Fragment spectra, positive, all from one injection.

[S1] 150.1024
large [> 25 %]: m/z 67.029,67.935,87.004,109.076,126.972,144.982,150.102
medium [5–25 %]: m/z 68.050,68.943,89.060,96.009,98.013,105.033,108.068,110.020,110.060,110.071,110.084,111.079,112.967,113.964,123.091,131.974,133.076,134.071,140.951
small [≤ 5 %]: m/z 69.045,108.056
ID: Precursor loses NH3 to 133.076. Best ion formula, uncertain: C8H12N3+. This ion alone may not settle the call. Retention time: 482 s.

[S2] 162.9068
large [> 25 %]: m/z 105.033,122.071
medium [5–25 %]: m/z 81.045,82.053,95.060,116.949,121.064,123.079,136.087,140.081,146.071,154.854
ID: No annotation. Retention time: 494 s.

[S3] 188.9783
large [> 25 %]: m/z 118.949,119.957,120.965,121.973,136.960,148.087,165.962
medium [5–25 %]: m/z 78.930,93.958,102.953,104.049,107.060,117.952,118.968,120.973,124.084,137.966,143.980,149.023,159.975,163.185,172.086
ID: Reads as inorganic or metal-containing ion. (p = 0.80). Retention time: 477 s.

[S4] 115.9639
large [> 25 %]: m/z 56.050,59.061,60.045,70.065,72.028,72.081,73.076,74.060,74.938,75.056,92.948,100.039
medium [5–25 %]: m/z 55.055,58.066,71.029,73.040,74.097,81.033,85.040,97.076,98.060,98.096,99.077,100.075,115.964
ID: Unassigned. Retention time: 476 s.

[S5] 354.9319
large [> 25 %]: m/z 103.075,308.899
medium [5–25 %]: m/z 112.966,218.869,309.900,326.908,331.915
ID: Reads as inorganic or metal-containing ion. (p = 0.80). Retention time: 477 s.

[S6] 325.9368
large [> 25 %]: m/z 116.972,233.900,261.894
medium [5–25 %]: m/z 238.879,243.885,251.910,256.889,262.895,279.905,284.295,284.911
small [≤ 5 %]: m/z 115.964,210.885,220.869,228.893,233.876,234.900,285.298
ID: Reads as inorganic or metal-containing ion. (p = 0.80). Retention time: 496 s.

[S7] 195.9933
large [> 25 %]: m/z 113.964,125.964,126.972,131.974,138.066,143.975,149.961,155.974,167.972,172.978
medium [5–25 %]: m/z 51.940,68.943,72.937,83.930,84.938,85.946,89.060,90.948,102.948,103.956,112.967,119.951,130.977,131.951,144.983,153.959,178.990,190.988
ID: Reads as inorganic or metal-containing ion. (p = 0.80). Retention time: 479 s.

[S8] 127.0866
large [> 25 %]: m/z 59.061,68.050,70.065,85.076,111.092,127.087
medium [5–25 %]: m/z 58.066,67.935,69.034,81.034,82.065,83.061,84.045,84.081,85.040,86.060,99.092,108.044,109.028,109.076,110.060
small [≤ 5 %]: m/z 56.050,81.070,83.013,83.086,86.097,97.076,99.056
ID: Precursor loses H2O to 109.076, C2H2O to 85.076, C3H6 to 85.040, CH3NO to 82.065. Likely formula C6H10N2O ([M+H]+, ion C6H11N2O+). (p = 0.81). Retention time: 491 s.

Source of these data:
Acquired on: Q Exactive
Sample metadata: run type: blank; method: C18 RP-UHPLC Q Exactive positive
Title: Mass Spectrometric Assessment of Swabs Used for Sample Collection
Keywords: Swab, metabolomics, GNPS, feces
